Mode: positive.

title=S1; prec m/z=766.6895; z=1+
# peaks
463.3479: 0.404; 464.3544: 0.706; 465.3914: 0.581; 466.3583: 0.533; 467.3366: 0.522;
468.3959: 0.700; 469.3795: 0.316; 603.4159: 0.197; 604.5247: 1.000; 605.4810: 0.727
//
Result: Best ion formula, uncertain: C47H92NO6+. Much of the strong signal is not assigned to this ion. RT = 20.3 min

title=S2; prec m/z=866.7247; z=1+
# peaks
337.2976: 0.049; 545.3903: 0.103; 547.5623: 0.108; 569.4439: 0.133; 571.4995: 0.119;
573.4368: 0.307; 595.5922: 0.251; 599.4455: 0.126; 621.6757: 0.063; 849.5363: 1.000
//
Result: Best ion formula, uncertain: C55H96NO6+. Much of the strong signal is not assigned to this ion. RT = 20.3 min

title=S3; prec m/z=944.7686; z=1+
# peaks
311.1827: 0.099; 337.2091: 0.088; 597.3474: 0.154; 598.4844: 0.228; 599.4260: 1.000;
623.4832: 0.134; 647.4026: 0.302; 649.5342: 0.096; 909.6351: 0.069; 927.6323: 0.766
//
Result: Best ion formula, uncertain: C61H102NO6+. This scan alone may not settle the call. Much of the strong signal is not assigned to this ion. RT = 20.3 min

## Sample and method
Sample origin: Mus musculus
Instrument: LTQ-FT Thermo Scientific
Sample: material: hepatocyte lipid droplets; treatment: fed normal chow diet; genotype: wild type; method: phospholipid positive mode LC-MS, FT-ICR
Dataset: MetaboLights MTBLS26 - GNPS Lipidomic analysis of lipid droplets from murine hepatocytes reveals distinct signatures for nutritional stress.
Repository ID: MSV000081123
